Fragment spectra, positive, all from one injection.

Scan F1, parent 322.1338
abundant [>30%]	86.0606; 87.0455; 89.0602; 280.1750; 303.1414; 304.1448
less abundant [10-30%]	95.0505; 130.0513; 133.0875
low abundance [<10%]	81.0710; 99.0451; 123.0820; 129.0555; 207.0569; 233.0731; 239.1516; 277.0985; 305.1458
Low-mass fragments fit 129.0555 C6H9O3+, 89.0602 C4H9O2+, 86.0606 C4H8NO+. Possible markers: 89.0602 (polyethylene glycol unit). Eluted at 1.6 min.

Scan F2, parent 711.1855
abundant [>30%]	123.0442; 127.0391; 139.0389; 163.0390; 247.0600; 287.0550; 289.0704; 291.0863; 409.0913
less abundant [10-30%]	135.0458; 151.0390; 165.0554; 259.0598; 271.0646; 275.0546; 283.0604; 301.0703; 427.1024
Formula candidates: C42H31O11+ 0.46; C30H35N2O18+ 0.17. Eluted at 1.6 min.

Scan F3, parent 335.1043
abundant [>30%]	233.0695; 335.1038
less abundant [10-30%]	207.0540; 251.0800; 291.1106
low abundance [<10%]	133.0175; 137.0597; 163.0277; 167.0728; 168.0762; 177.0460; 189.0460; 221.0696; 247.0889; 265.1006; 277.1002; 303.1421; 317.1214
Likely metal adduct ion. Eluted at 1.7 min.

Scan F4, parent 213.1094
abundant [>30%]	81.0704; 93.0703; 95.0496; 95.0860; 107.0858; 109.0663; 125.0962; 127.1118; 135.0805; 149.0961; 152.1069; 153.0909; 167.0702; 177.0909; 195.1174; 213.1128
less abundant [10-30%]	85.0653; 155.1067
Low-mass fragments fit 85.0653 C5H9O+. Eluted at 1.7 min.

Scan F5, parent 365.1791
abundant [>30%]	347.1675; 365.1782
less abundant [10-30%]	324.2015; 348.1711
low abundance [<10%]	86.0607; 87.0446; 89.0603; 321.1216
Low-mass fragments fit 89.0603 C4H9O2+, 87.0446 C4H7O2+, 86.0607 C4H8NO+. Eluted at 1.7 min.

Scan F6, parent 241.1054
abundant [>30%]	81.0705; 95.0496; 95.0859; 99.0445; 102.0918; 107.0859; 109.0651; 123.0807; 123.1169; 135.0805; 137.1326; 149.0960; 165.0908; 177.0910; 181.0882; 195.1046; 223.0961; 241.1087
Ion formula probably C12H17O5+. Eluted at 1.7 min.
Peaks: 241.1087 = C12H17O5+ (precursor); 223.0961 = C12H15O4+ (H2O lost); 177.0910 = C11H13O2+ (CH2O2 + H2O lost); 165.0908 = C10H13O2+ (C2H4O3 lost); 149.0960 = C10H13O+ (C2H4O4 lost); 123.1169 = C9H15+ (C3H2O5 lost); 109.0651 = C7H9O+ (C5H8O4 lost); 107.0859 = C8H11+ (C4H6O5 lost); 99.0445 = C5H7O2+ (C7H10O3 lost); 95.0859 = C7H11+ (C5H6O5 lost); 95.0496 = C6H7O+ (C6H10O4 lost); 81.0705 = C6H9+ (C6H8O5 lost)

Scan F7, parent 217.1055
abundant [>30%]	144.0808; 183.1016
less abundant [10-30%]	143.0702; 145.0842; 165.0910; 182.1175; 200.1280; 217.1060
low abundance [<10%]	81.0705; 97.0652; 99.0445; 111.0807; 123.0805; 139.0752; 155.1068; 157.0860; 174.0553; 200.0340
Likely inorganic or metal-containing ion. A better scan would help confirm this. Eluted at 1.7 min.

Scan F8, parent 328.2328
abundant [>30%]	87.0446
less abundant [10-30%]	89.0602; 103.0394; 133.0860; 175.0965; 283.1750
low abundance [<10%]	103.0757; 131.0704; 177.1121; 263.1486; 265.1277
C14H34NO7+; most likely C14H30O7 as [M+NH4]+. No structure assigned. Class: Organooxygen compounds. Eluted at 1.7 min.
Structure candidates for C14H30O7 [M+NH4]+, most likely first: CCOCCOCCOCCOCCOCCOCCO: 0.30; 2-[2-[2-[2-(2,2-diethoxyethoxy)ethoxy]ethoxy]ethoxy]ethanol, CCOC(COCCOCCOCCOCCO)OCC: 0.03; something else: 0.67
Peaks: 283.1750 = C12H27O7+ (C2H7N lost); 177.1121 = C8H17O4+ (C6H17NO3 lost); 175.0965 = C8H15O4+ (C6H19NO3 lost); 131.0704 = C6H11O3+ (C8H23NO4 lost); 103.0757 = C5H11O2+; 103.0394 = C4H7O3+; 89.0602 = C4H9O2+; 87.0446 = C4H7O2+

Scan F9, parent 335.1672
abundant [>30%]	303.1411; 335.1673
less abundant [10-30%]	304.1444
Ion formula probably C13H28NaO8+. This ion alone may not settle the call. Eluted at 1.7 min.
Peaks: 335.1673 = C13H28NaO8+ (precursor); 303.1411 = C12H24NaO7+ (CH4O lost)

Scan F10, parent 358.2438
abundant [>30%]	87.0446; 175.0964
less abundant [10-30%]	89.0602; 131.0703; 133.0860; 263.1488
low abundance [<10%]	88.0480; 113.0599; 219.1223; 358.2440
Low-mass fragments fit 89.0602 C4H9O2+, 87.0446 C4H7O2+. Possible markers: 89.0602 (polyethylene glycol unit). Eluted at 1.7 min.

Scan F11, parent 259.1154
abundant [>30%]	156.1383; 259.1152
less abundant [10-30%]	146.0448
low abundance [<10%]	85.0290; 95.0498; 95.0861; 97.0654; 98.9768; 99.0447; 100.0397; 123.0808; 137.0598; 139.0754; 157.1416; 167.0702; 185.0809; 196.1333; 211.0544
Low-mass fragments fit 100.0397 C4H6NO2+, 97.0654 C6H9O+, 95.0861 C7H11+, 95.0498 C6H7O+. Eluted at 1.8 min.

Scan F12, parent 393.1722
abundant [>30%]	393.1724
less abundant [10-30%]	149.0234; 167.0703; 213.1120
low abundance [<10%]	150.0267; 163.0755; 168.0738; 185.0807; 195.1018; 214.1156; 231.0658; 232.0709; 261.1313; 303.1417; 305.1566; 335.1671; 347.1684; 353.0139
Neutral losses: CH2O2 to 347.1684, C5H8O4 to 261.1313. Eluted at 1.8 min.

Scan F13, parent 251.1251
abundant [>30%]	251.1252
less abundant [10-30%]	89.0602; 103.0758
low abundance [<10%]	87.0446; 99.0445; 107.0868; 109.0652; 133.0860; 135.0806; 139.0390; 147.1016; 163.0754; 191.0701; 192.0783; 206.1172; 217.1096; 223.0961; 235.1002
C12H20NaO4+; most likely C12H20O4 as [M+Na]+. No structure assigned. Eluted at 1.8 min.
Peaks: 251.1252 = C12H20NaO4+ (precursor); 163.0754 = C10H11O2+ (C2H9NaO2 lost); 147.1016 = C7H15O3+ (C5H5NaO lost); 139.0390 = C7H7O3+ (C5H13NaO lost); 109.0652 = C7H9O+ (C5H11NaO3 lost); 103.0758 = C5H11O2+ (C7H9NaO2 lost); 99.0445 = C5H7O2+ (C7H13NaO2 lost); 89.0602 = C4H9O2+ (C8H11NaO2 lost); 87.0446 = C4H7O2+ (C8H13NaO2 lost)

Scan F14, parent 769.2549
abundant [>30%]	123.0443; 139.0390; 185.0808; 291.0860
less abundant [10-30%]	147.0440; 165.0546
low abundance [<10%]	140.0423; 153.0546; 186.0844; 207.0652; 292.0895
Ion formula probably C35H45O19+. Eluted at 1.8 min.
Peaks: 291.0860 = C15H15O6+; 207.0652 = C11H11O4+; 185.0808 = C9H13O4+; 165.0546 = C9H9O3+; 153.0546 = C8H9O3+; 147.0440 = C9H7O2+; 139.0390 = C7H7O3+; 123.0443 = C7H7O2+

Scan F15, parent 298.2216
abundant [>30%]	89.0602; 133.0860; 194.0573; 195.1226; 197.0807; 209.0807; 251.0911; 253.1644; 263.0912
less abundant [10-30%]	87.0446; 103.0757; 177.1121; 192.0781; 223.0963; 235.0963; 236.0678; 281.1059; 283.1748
C13H32NO6+; most likely C13H28O6 as [M+NH4]+. No structure assigned. Much of the strong signal is not assigned to this ion. Eluted at 1.8 min.

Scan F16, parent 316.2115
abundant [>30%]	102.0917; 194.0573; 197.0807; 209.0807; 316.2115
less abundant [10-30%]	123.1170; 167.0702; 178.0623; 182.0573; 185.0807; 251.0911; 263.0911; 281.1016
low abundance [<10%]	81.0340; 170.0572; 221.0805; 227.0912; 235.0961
The ion is C16H30NO5+. A better scan would help confirm this. Much of the strong signal is not assigned to this ion. Eluted at 1.8 min.

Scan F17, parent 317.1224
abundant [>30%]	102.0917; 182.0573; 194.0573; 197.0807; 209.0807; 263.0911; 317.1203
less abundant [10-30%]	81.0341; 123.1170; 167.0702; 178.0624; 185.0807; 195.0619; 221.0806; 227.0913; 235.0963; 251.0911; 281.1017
Neutral losses: 2 H2O to 281.1017, 3 H2O to 263.0911, C5H8O4 to 185.0807. Low-mass fragments fit 123.1170 C9H15+, 102.0917 C5H12NO+, 81.0341 C5H5O+. Eluted at 1.8 min.

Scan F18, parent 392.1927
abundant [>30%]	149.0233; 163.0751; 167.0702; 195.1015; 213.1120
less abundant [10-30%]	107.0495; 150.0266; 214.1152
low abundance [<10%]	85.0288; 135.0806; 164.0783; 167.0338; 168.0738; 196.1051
Tentatively Dihydrosyringin, COc1cc(CCCO)cc(OC)c1OC1OC(CO)C(O)C(O)C1O or a related isomer (C17H26O9, [M+NH4]+). Class: Organooxygen compounds. Eluted at 1.8 min.
Structure candidates for C17H26O9 [M+NH4]+, most likely first: Dihydrosyringin, COc1cc(CCCO)cc(OC)c1OC1OC(CO)C(O)C(O)C1O: 0.62; something else: 0.38
Peaks: 213.1120 = C11H17O4+ (C6H13NO5 lost); 195.1015 = C11H15O3+ (C6H15NO6 lost); 167.0702 = C9H11O3+; 167.0338 = C8H7O4+; 163.0751 = C10H11O2+; 149.0233 = C8H5O3+; 107.0495 = C7H7O+; 85.0288 = C4H5O2+

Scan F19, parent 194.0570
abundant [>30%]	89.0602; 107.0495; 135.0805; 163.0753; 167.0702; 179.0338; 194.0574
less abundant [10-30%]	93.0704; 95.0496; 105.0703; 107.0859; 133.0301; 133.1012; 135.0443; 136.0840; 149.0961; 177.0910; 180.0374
Low-mass fragments fit 95.0496 C6H7O+, 89.0602 C4H9O2+. Possible markers: 89.0602 (polyethylene glycol unit). Eluted at 1.9 min.

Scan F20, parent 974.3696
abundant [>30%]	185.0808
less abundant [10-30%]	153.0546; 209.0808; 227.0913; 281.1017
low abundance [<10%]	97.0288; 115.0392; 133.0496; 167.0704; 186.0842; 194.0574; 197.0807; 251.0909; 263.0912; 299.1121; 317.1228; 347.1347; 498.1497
Ion formula probably C40H64NO26+. Eluted at 1.9 min.
Peaks: 498.1497 = C36H20NO2+; 347.1347 = C15H23O9+; 317.1228 = C14H21O8+; 299.1121 = C14H19O7+; 281.1017 = C14H17O6+; 263.0912 = C14H15O5+; 251.0909 = C13H15O5+; 227.0913 = C11H15O5+; 209.0808 = C11H13O4+; 197.0807 = C10H13O4+; 185.0808 = C9H13O4+; 167.0704 = C9H11O3+; 153.0546 = C8H9O3+; 133.0496 = C5H9O4+; 115.0392 = C5H7O3+; 97.0288 = C5H5O2+

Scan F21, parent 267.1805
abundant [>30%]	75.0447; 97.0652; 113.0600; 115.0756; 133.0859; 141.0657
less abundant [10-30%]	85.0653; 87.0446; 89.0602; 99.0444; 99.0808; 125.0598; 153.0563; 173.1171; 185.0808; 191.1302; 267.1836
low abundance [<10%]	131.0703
Ion formula probably C12H27O6+. Eluted at 1.9 min.
Peaks: 267.1836 = C12H27O6+ (precursor); 173.1171 = C9H17O3+ (C3H10O3 lost); 131.0703 = C6H11O3+ (C6H16O3 lost); 125.0598 = C7H9O2+ (C5H18O4 lost); 115.0756 = C6H11O2+ (C6H16O4 lost); 113.0600 = C6H9O2+ (C6H18O4 lost); 99.0808 = C6H11O+ (C6H16O5 lost); 99.0444 = C5H7O2+ (C7H20O4 lost); 97.0652 = C6H9O+ (C6H18O5 lost); 89.0602 = C4H9O2+ (C8H18O4 lost); 87.0446 = C4H7O2+ (C8H20O4 lost); 85.0653 = C5H9O+ (C7H18O5 lost); 75.0447 = C3H7O2+ (C9H20O4 lost)

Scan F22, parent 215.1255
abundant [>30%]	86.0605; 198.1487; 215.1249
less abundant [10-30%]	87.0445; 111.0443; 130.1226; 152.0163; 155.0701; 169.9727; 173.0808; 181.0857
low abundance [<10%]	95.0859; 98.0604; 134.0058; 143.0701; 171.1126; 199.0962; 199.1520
Ion formula probably C9H20NaO4+. This ion alone may not settle the call. Much of the strong signal is not assigned to this ion. Eluted at 1.9 min.

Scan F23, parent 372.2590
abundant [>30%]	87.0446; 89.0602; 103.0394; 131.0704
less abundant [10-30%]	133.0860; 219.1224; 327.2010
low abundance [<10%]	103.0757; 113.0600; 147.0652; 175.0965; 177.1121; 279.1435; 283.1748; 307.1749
C16H38NO8+; most likely C16H34O8 as [M+NH4]+. No structure assigned. Eluted at 1.9 min.
Structure candidates for C16H34O8 [M+NH4]+, most likely first: CCOCCOCCOCCOCCOCCOCCOCCO: 0.13; something else: 0.87
Peaks: 327.2010 = C14H31O8+ (C2H7N lost); 283.1748 = C12H27O7+ (C4H11NO lost); 177.1121 = C8H17O4+ (C8H21NO4 lost); 175.0965 = C8H15O4+ (C8H23NO4 lost); 147.0652 = C6H11O4+; 131.0704 = C6H11O3+; 113.0600 = C6H9O2+; 103.0757 = C5H11O2+; 103.0394 = C4H7O3+; 89.0602 = C4H9O2+; 87.0446 = C4H7O2+

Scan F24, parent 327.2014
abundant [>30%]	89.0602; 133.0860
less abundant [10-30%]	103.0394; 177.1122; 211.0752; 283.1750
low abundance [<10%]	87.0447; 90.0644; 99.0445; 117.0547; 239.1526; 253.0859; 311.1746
[M+H]+ of C14H30O8; probably heptaethylene glycol, OCCOCCOCCOCCOCCOCCOCCO or a near isomer. Eluted at 1.9 min.
Structure candidates for C14H30O8 [M+H]+, most likely first: heptaethylene glycol, OCCOCCOCCOCCOCCOCCOCCO: 0.49; something else: 0.51
Peaks: 283.1750 = C12H27O7+ (C2H4O lost); 177.1122 = C8H17O4+ (C6H14O4 lost); 117.0547 = C5H9O3+; 103.0394 = C4H7O3+; 99.0445 = C5H7O2+; 89.0602 = C4H9O2+; 87.0447 = C4H7O2+

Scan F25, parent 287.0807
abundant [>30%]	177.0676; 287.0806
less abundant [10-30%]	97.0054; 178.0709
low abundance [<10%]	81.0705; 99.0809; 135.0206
[M+H]+ of C9H20O6P2, probably CCC1(COP(C)(=O)OC)COP(C)(=O)OC1. Class: Organooxygen compounds. Eluted at 2.0 min.
Structure candidates for C9H20O6P2 [M+H]+, most likely first: CCC1(COP(C)(=O)OC)COP(C)(=O)OC1: 0.78; something else: 0.22
Peaks: 287.0806 = C9H21O6P2+ (precursor); 177.0676 = C7H14O3P+ (C2H7O3P lost); 135.0206 = C4H8O3P+ (C5H13O3P lost); 99.0809 = C6H11O+ (C3H10O5P2 lost); 97.0054 = CH6O3P+ (C8H15O3P lost); 81.0705 = C6H9+

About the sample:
Source given for the study: environmental samples
Acquired on: Q Exactive
Study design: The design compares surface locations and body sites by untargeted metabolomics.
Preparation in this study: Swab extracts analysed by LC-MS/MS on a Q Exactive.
Area: back
Material: car surface swab
Study: MS Human habitat Group 3
Tags: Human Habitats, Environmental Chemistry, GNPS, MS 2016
